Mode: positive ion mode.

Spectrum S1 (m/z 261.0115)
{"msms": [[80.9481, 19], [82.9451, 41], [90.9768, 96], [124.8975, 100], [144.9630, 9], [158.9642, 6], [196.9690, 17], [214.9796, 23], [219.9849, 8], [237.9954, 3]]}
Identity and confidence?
Likely inorganic or metal-containing ion. (p = 0.65). It comes off at 0.6 min.

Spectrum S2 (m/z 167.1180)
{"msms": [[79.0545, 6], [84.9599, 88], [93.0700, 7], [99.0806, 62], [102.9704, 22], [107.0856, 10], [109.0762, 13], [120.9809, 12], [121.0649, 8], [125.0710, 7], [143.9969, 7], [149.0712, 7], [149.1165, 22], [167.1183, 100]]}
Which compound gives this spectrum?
Tentative composition C9H15N2O+. It comes off at 1.1 min.

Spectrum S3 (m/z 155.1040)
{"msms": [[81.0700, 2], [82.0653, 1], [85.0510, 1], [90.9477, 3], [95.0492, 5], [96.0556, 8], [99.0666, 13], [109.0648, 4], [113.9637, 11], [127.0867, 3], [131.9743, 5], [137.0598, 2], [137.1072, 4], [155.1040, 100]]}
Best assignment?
Low-mass fragments fit 127.0867 C6H11N2O+, 109.0648 C7H9O+, 99.0666 C3H7N4+, 96.0556 C4H6N3+, 95.0492 C6H7O+, 82.0653 C5H8N+, 81.0700 C6H9+. It comes off at 1.2 min.

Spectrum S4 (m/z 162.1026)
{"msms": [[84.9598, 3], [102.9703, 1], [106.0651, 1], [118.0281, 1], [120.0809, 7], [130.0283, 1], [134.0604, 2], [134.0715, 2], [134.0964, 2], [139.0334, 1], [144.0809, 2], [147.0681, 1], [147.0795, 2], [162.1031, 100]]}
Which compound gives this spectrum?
C9H12N3+; most likely C9H11N3 as [M+H]+. No structure assigned. It comes off at 1.2 min.

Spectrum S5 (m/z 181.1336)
{"msms": [[79.0545, 5, "C6H7+"], [93.0700, 6, "C7H9+ loss of C3H8N2O"], [95.0493, 7, "C6H7O+ loss of C4H10N2"], [107.0493, 5, "C7H7O+ loss of C3H10N2"], [107.0857, 6, "C8H11+ loss of C2H6N2O"], [121.0645, 7, "C8H9O+ loss of C2H8N2"], [123.0914, 6, "C7H11N2+ loss of C3H6O"], [135.0438, 5], [135.0801, 9, "C9H11O+ loss of CH6N2"], [149.0711, 25], [153.0542, 4], [163.0748, 6], [163.0866, 4], [181.1332, 100, "C10H17N2O+ precursor"]]}
What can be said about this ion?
Tentative composition C10H17N2O+. (p = 0.77). It comes off at 1.7 min.

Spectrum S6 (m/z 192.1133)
{"msms": [[99.0443, 3], [105.0701, 5, "C8H9+ loss of C2H5N3O"], [129.0548, 3], [132.0811, 5, "C9H10N+ loss of CH4N2O"], [133.0650, 14, "C9H9O+ loss of CH5N3"], [146.0967, 4], [149.0713, 3, "C8H9N2O+ loss of C2H5N"], [150.0914, 2, "C9H12NO+ loss of CH2N2"], [160.0760, 7], [164.0702, 2], [174.0547, 4], [174.0913, 13], [177.0900, 3, "C9H11N3O+•"], [192.1136, 100, "C10H14N3O+ precursor"]]}
Which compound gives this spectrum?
Tentative composition C10H14N3O+. (p = 0.86). It comes off at 1.9 min.

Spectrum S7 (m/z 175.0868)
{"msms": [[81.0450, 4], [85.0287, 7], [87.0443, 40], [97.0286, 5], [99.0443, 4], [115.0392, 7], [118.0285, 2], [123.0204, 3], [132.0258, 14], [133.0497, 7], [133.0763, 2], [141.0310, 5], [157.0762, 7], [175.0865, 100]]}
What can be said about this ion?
Tentative composition C10H11N2O+. This ion alone may not settle the call. It comes off at 1.9 min.

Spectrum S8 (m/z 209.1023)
{"msms": [[77.0600, 6, "C3H9O2+"], [84.0446, 26], [87.0443, 57, "C4H7O2+"], [89.0599, 22, "C4H9O2+"], [103.0391, 66, "C4H7O3+"], [103.0755, 13, "C5H11O2+"], [105.0371, 12], [163.0971, 27, "C7H15O4+ loss of CH2O2"], [163.1230, 5], [177.1029, 5], [181.0503, 5], [181.0975, 100], [191.0813, 6], [191.1176, 18]]}
What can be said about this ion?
Ion formula C8H17O6+; adduct and structure open. (p = 0.99). It comes off at 1.9 min.

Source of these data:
Source given for the study: environmental samples
Acquired on: Q Exactive
Run details: material: aerosol filter extract
Project: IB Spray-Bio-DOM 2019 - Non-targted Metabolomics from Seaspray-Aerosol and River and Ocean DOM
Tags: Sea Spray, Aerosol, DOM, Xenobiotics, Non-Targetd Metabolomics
